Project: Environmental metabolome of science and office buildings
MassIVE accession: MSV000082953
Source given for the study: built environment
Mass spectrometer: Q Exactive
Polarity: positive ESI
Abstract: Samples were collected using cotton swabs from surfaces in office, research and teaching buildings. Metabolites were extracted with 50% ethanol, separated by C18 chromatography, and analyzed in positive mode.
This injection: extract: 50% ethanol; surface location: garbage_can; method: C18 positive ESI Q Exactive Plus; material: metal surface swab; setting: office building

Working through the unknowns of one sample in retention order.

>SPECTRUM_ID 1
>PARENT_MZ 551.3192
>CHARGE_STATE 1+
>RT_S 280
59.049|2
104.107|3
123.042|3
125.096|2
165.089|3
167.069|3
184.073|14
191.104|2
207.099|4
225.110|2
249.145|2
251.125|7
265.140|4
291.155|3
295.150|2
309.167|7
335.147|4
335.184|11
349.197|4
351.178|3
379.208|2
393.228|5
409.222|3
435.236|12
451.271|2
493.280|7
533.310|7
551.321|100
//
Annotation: Fragments with one fitting formula: 125.096 C8H13O+, 104.107 C5H14NO+, 59.049 C3H7O+.

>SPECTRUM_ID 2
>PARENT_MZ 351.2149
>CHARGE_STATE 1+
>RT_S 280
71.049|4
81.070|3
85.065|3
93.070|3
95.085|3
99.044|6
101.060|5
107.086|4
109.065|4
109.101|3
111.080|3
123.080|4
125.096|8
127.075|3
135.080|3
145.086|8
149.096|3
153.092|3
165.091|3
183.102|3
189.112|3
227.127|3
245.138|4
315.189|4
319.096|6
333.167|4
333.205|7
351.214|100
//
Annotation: Ion formula probably C18H32NaO5+. (p = 0.56).
Annotated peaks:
- 71.049 = C4H7O+
- 81.070 = C6H9+
- 85.065 = C5H9O+
- 93.070 = C7H9+
- 95.085 = C7H11+
- 99.044 = C5H7O2+
- 101.060 = C5H9O2+
- 107.086 = C8H11+
- 109.065 = C7H9O+
- 109.101 = C8H13+
- 111.080 = C7H11O+
- 123.080 = C8H11O+
- 125.096 = C8H13O+
- 127.075 = C7H11O2+
- 135.080 = C9H11O+
- 145.086 = C7H13O3+
- 149.096 = C10H13O+
- 153.092 = C9H13O2+ (loss of C9H19NaO3)
- 165.091 = C10H13O2+ (loss of C8H19NaO3)
- 183.102 = C10H15O3+ (loss of C8H17NaO2)
- 189.112 = C9H17O4+ (loss of C9H15NaO)
- 227.127 = C12H19O4+ (loss of C6H13NaO)
- 245.138 = C12H21O5+ (loss of C6H11Na)
- 351.214 = precursor

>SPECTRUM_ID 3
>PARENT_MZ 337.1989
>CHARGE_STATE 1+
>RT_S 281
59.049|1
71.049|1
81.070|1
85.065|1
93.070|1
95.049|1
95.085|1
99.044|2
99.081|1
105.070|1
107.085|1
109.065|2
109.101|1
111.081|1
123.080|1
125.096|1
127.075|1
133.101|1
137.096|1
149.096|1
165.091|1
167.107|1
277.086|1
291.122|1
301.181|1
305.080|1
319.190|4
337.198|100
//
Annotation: Fragments with one fitting formula: 167.107 C10H15O2+, 149.096 C10H13O+, 137.096 C9H13O+, 133.101 C10H13+, 127.075 C7H11O2+, 125.096 C8H13O+, 123.080 C8H11O+, 111.081 C7H11O+, 109.101 C8H13+, 109.065 C7H9O+, 107.085 C8H11+, 105.070 C8H9+, 99.081 C6H11O+, 99.044 C5H7O2+, 95.085 C7H11+, 95.049 C6H7O+, 93.070 C7H9+, 85.065 C5H9O+, 81.070 C6H9+, 71.049 C4H7O+, 59.049 C3H7O+.

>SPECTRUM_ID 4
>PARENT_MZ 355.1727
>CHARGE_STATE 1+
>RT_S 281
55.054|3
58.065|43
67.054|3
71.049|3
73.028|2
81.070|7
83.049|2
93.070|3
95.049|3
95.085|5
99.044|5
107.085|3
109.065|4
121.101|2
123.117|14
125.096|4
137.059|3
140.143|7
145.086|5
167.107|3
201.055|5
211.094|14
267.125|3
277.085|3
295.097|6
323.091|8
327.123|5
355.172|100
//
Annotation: Ion formula probably C16H28NaO7+.

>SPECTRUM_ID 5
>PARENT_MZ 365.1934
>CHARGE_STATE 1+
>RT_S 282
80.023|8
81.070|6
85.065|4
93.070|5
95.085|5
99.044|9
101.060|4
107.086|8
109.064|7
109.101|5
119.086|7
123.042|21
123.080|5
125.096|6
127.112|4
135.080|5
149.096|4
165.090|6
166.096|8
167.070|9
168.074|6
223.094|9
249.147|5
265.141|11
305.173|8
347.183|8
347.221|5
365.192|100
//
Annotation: Ion formula probably C18H30NaO6+. A better scan would help confirm this. (p = 0.81).
Annotated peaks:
- 81.070 = C6H9+
- 85.065 = C5H9O+
- 93.070 = C7H9+
- 95.085 = C7H11+
- 99.044 = C5H7O2+
- 101.060 = C5H9O2+
- 107.086 = C8H11+
- 109.064 = C7H9O+
- 109.101 = C8H13+
- 119.086 = C9H11+
- 123.042 = C5H8NaO2+
- 123.080 = C8H11O+
- 125.096 = C8H13O+
- 127.112 = C8H15O+
- 135.080 = C9H11O+
- 149.096 = C10H13O+
- 165.090 = C10H13O2+
- 167.070 = C9H11O3+ (loss of C9H19NaO3)
- 223.094 = C10H16NaO4+ (loss of C8H14O2)
- 249.147 = C13H22NaO3+ (loss of C5H8O3)
- 265.141 = C13H22NaO4+ (loss of C5H8O2)
- 347.183 = C18H28NaO5+ (loss of H2O)
- 365.192 = precursor

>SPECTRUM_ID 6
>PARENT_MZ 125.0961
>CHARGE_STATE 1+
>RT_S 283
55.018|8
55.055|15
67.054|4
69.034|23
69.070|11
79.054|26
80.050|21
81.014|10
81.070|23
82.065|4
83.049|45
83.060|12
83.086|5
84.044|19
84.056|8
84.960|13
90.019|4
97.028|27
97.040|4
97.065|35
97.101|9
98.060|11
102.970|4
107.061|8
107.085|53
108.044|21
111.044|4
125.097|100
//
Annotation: Ion C8H13O+, likely [M+H]+ of C8H12O; structure open. (p = 0.80).
Annotated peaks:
- 55.018 = C3H3O+ (loss of C5H10)
- 55.055 = C4H7+ (loss of C4H6O)
- 67.054 = C5H7+ (loss of C3H6O)
- 69.034 = C4H5O+ (loss of C4H8)
- 69.070 = C5H9+ (loss of C3H4O)
- 79.054 = C6H7+ (loss of C2H6O)
- 81.070 = C6H9+ (loss of C2H4O)
- 83.049 = C5H7O+ (loss of C3H6)
- 83.086 = C6H11+ (loss of C2H2O)
- 97.065 = C6H9O+ (loss of C2H4)
- 97.101 = C7H13+ (loss of CO)
- 107.085 = C8H11+ (loss of H2O)
- 125.097 = precursor

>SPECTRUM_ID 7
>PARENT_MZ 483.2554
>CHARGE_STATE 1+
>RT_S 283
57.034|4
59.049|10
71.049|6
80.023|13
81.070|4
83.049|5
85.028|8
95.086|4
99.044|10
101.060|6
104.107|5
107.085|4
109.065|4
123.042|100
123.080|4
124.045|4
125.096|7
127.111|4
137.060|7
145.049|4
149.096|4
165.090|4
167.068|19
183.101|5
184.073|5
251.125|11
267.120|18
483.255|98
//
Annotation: Ion formula probably C23H40NaO9+. (p = 0.59).
Annotated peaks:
- 59.049 = C3H7O+
- 71.049 = C4H7O+
- 83.049 = C5H7O+
- 85.028 = C4H5O2+
- 95.086 = C7H11+
- 99.044 = C5H7O2+
- 101.060 = C5H9O2+
- 107.085 = C8H11+
- 109.065 = C7H9O+
- 123.042 = C5H8NaO2+
- 125.096 = C8H13O+
- 137.060 = C8H9O2+
- 165.090 = C10H13O2+
- 167.068 = C7H12NaO3+
- 183.101 = C10H15O3+
- 251.125 = C12H20NaO4+
- 267.120 = C12H20NaO5+
- 483.255 = precursor

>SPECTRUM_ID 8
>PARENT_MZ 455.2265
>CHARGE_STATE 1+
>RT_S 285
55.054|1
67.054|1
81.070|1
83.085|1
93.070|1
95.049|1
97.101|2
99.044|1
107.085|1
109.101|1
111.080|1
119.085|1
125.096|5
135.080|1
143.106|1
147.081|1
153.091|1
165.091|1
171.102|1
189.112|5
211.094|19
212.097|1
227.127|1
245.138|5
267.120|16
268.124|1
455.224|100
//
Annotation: Ion formula probably C21H36NaO9+.
Annotated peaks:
- 83.085 = C6H11+
- 97.101 = C7H13+
- 107.085 = C8H11+
- 125.096 = C8H13O+
- 165.091 = C10H13O2+
- 171.102 = C9H15O3+
- 189.112 = C9H17O4+
- 211.094 = C9H16NaO4+
- 227.127 = C12H19O4+
- 245.138 = C12H21O5+
- 267.120 = C12H20NaO5+ (loss of C9H16O4)
- 455.224 = precursor

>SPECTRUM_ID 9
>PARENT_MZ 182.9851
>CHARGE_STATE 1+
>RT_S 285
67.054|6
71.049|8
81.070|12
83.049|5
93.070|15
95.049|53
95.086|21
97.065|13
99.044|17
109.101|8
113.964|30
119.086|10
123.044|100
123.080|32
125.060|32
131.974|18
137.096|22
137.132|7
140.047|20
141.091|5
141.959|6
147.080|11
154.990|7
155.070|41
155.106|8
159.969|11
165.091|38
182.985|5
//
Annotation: Likely iron adduct ion: FeC5H7N2O2+. A better scan would help confirm this. (p = 0.86)

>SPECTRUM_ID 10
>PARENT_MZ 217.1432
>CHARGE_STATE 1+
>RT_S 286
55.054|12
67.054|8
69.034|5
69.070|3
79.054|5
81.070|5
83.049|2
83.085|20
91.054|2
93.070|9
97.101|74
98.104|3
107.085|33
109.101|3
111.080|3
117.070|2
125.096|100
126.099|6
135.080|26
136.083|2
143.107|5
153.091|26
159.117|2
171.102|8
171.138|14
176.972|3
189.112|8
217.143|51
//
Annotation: [M+H]+ of C11H20O4; best candidate, uncertain: azelaic acid monoethyl ester, CCOC(=O)CCCCCCCC(=O)O. (p = 0.55).
Ranked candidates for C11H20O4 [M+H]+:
- azelaic acid monoethyl ester, CCOC(=O)CCCCCCCC(=O)O 55%
- Undecanedioic acid, O=C(O)CCCCCCCCCC(=O)O 3%
- not listed 42%
Annotated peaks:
- 55.054 = C4H7+ (loss of C7H14O4)
- 67.054 = C5H7+ (loss of C6H14O4)
- 69.034 = C4H5O+ (loss of C7H16O3)
- 79.054 = C6H7+ (loss of C5H14O4)
- 81.070 = C6H9+ (loss of C5H12O4)
- 83.085 = C6H11+ (loss of C5H10O4)
- 93.070 = C7H9+ (loss of C4H12O4)
- 97.101 = C7H13+ (loss of C4H8O4)
- 107.085 = C8H11+ (loss of C3H10O4)
- 125.096 = C8H13O+ (loss of C3H8O3)
- 135.080 = C9H11O+ (loss of C2H10O3)
- 143.107 = C8H15O2+ (loss of C3H6O2)
- 153.091 = C9H13O2+ (loss of C2H8O2)
- 171.102 = C9H15O3+ (loss of C2H6O)
- 171.138 = C10H19O2+ (loss of CH2O2)
- 189.112 = C9H17O4+ (loss of C2H4)
- 217.143 = precursor

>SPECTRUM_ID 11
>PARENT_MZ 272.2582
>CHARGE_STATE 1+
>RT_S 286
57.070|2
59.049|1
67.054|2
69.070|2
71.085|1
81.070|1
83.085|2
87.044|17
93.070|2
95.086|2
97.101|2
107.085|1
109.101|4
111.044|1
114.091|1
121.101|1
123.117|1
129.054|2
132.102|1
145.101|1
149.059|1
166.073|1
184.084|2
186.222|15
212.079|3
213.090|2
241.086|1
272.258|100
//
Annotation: The ion is C16H34NO2+. A better scan would help confirm this. (p = 0.94).
Annotated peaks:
- 57.070 = C4H9+
- 59.049 = C3H7O+
- 67.054 = C5H7+
- 69.070 = C5H9+
- 71.085 = C5H11+
- 81.070 = C6H9+ (loss of C10H25NO2)
- 83.085 = C6H11+ (loss of C10H23NO2)
- 87.044 = C4H7O2+ (loss of C12H27N)
- 93.070 = C7H9+ (loss of C9H25NO2)
- 95.086 = C7H11+ (loss of C9H23NO2)
- 97.101 = C7H13+ (loss of C9H21NO2)
- 107.085 = C8H11+ (loss of C8H23NO2)
- 109.101 = C8H13+ (loss of C8H21NO2)
- 114.091 = C6H12NO+ (loss of C10H22O)
- 121.101 = C9H13+ (loss of C7H21NO2)
- 123.117 = C9H15+ (loss of C7H19NO2)
- 132.102 = C6H14NO2+ (loss of C10H20)
- 186.222 = C12H28N+ (loss of C4H6O2)
- 272.258 = precursor

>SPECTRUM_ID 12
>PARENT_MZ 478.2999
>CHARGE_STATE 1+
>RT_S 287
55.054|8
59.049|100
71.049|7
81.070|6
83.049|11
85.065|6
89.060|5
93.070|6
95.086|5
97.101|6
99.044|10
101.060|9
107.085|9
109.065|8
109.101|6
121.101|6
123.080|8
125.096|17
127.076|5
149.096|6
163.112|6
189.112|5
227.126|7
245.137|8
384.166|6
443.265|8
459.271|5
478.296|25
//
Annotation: Ion C23H44NO9+, likely [M+NH4]+ of C23H40O9; structure open. (p = 0.86).
Annotated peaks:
- 55.054 = C4H7+
- 59.049 = C3H7O+
- 71.049 = C4H7O+
- 81.070 = C6H9+
- 83.049 = C5H7O+
- 85.065 = C5H9O+
- 89.060 = C4H9O2+
- 93.070 = C7H9+
- 95.086 = C7H11+
- 97.101 = C7H13+
- 99.044 = C5H7O2+
- 101.060 = C5H9O2+
- 107.085 = C8H11+
- 109.065 = C7H9O+
- 109.101 = C8H13+
- 121.101 = C9H13+
- 123.080 = C8H11O+
- 125.096 = C8H13O+
- 127.076 = C7H11O2+
- 149.096 = C10H13O+
- 163.112 = C11H15O+
- 189.112 = C9H17O4+
- 245.137 = C12H21O5+
- 478.296 = precursor

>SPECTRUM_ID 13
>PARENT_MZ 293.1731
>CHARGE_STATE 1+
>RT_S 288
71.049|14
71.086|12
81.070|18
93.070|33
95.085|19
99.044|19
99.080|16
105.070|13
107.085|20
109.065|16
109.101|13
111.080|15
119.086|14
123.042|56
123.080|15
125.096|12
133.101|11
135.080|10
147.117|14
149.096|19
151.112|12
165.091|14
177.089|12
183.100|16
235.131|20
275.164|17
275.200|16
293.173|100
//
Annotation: Fragments with one fitting formula: 151.112 C10H15O+, 149.096 C10H13O+, 147.117 C11H15+, 135.080 C9H11O+, 133.101 C10H13+, 125.096 C8H13O+, 123.080 C8H11O+, 119.086 C9H11+, 111.080 C7H11O+, 109.101 C8H13+, 109.065 C7H9O+, 107.085 C8H11+, 105.070 C8H9+, 99.080 C6H11O+, 99.044 C5H7O2+, 95.085 C7H11+, 93.070 C7H9+, 81.070 C6H9+, 71.086 C5H11+, 71.049 C4H7O+.

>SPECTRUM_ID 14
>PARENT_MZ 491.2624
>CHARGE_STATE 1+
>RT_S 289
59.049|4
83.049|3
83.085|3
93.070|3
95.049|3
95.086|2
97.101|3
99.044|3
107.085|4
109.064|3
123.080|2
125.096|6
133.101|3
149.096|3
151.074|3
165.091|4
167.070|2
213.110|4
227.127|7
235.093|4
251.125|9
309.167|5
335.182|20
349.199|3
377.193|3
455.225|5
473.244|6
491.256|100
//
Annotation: Fragments with one fitting formula: 149.096 C10H13O+, 133.101 C10H13+, 125.096 C8H13O+, 123.080 C8H11O+, 109.064 C7H9O+, 107.085 C8H11+, 99.044 C5H7O2+, 97.101 C7H13+, 95.086 C7H11+, 95.049 C6H7O+, 93.070 C7H9+, 83.085 C6H11+, 83.049 C5H7O+, 59.049 C3H7O+.

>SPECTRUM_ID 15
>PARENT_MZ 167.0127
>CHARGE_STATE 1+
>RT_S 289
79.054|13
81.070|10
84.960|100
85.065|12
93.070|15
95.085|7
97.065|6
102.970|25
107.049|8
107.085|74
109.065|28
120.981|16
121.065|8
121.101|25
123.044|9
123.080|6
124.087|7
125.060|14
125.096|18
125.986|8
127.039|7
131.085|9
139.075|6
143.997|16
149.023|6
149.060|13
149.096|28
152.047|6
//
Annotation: Likely calcium adduct ion: CaC5H7N2O2+. (p = 0.54)

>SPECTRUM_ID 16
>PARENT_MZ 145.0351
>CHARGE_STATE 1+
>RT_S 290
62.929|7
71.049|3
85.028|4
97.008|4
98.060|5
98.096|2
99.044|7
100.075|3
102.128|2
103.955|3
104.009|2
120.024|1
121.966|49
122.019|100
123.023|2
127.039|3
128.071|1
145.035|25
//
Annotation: Fragments with one fitting formula: 99.044 C5H7O2+.

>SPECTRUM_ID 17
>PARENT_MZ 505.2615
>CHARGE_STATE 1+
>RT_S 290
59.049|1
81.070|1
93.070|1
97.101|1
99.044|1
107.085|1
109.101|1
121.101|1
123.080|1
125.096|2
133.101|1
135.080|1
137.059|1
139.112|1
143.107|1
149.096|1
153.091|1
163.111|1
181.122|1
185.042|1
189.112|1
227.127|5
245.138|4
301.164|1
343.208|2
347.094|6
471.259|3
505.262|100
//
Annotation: Ion C22H42NaO11+, likely [M+Na]+ of C22H42O11; structure open. Another ion of the same compound would help confirm this. (p = 0.80).
Annotated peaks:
- 59.049 = C3H7O+
- 81.070 = C6H9+
- 93.070 = C7H9+
- 97.101 = C7H13+
- 99.044 = C5H7O2+
- 107.085 = C8H11+
- 109.101 = C8H13+
- 121.101 = C9H13+
- 123.080 = C8H11O+
- 125.096 = C8H13O+
- 133.101 = C10H13+
- 135.080 = C9H11O+
- 137.059 = C8H9O2+
- 139.112 = C9H15O+
- 143.107 = C8H15O2+
- 149.096 = C10H13O+
- 153.091 = C9H13O2+
- 163.111 = C11H15O+
- 181.122 = C11H17O2+
- 185.042 = C6H10NaO5+
- 189.112 = C9H17O4+
- 227.127 = C12H19O4+
- 245.138 = C12H21O5+
- 301.164 = C15H25O6+
- 343.208 = C16H32NaO6+ (loss of C6H10O5)
- 347.094 = C12H20NaO10+ (loss of C10H22O)
- 505.262 = precursor

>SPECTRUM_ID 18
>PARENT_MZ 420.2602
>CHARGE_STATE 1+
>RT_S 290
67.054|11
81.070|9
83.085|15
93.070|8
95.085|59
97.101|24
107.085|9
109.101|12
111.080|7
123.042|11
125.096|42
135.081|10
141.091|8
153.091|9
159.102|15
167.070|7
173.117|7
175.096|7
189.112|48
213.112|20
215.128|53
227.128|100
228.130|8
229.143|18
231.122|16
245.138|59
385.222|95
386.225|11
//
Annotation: Ion formula probably C20H38NO8+.
Annotated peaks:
- 67.054 = C5H7+
- 81.070 = C6H9+
- 83.085 = C6H11+
- 93.070 = C7H9+
- 95.085 = C7H11+
- 97.101 = C7H13+
- 107.085 = C8H11+
- 109.101 = C8H13+
- 111.080 = C7H11O+
- 125.096 = C8H13O+
- 135.081 = C9H11O+
- 141.091 = C8H13O2+
- 153.091 = C9H13O2+
- 159.102 = C8H15O3+
- 167.070 = C9H11O3+
- 173.117 = C9H17O3+
- 175.096 = C8H15O4+
- 189.112 = C9H17O4+
- 213.112 = C11H17O4+
- 215.128 = C11H19O4+
- 227.128 = C12H19O4+ (loss of C8H19NO4)
- 229.143 = C12H21O4+ (loss of C8H17NO4)
- 231.122 = C11H19O5+ (loss of C9H19NO3)
- 245.138 = C12H21O5+ (loss of C8H17NO3)
- 385.222 = C20H33O7+ (loss of H2O + NH3)

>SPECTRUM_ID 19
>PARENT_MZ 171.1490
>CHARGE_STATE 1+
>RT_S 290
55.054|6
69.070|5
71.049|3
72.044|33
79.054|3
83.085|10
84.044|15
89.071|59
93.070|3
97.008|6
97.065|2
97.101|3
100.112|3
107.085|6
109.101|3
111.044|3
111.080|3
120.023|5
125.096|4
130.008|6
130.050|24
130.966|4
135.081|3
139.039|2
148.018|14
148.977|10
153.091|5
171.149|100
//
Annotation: Ion C9H19N2O+, likely [M+H]+ of C9H18N2O; structure open. (p = 0.90).
Ranked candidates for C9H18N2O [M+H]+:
- 3-Cyclohexyl-1,1-dimethylurea, CN(C)C(=O)NC1CCCCC1 14%
- not listed 86%
Annotated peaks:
- 55.054 = C4H7+ (loss of C5H12N2O)
- 69.070 = C5H9+ (loss of C4H10N2O)
- 71.049 = C4H7O+ (loss of C5H12N2)
- 72.044 = C3H6NO+ (loss of C6H13N)
- 79.054 = C6H7+ (loss of C3H12N2O)
- 83.085 = C6H11+ (loss of C3H8N2O)
- 84.044 = C4H6NO+ (loss of C5H13N)
- 89.071 = C3H9N2O+ (loss of C6H10)
- 93.070 = C7H9+ (loss of C2H10N2O)
- 97.065 = C6H9O+ (loss of C3H10N2)
- 97.101 = C7H13+ (loss of C2H6N2O)
- 100.112 = C6H14N+ (loss of C3H5NO)
- 107.085 = C8H11+ (loss of CH8N2O)
- 109.101 = C8H13+ (loss of CH6N2O)
- 111.080 = C7H11O+ (loss of C2H8N2)
- 125.096 = C8H13O+ (loss of CH6N2)
- 171.149 = precursor
